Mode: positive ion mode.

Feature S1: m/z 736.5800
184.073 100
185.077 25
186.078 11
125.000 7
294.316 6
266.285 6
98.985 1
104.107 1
Tentatively the lipid PC O-32:0;O (C40H82NO8P, [M+H]+). Confidence 0.83. Elutes at 58.9 min.
Fragment ions: 294.316 C20H40N+; 266.285 C18H36N+; 184.073 C5H15NO4P+; 125.000 C2H6O4P+

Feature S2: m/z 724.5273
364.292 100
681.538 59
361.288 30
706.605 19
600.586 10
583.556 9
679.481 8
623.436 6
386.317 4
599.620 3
Tentative composition C41H75NO7P+. A better scan would help confirm this. Elutes at 59.0 min.

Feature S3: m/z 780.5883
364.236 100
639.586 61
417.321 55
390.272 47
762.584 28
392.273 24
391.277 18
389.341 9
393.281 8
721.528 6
Tentative composition C45H83NO7P+. A better scan would help confirm this. Elutes at 59.3 min.

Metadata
Sample origin: Mus musculus
Acquired on: LTQ Orbitrap Velos
Preparation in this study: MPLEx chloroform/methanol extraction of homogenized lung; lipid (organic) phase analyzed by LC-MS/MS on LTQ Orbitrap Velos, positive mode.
Sample: time: 4 days; method: lipidomics LC-MS/MS positive mode, LTQ Orbitrap Velos; material: lung
Data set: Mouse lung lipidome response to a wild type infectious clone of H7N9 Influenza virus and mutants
Keywords: omics, lipidomics, H7N9
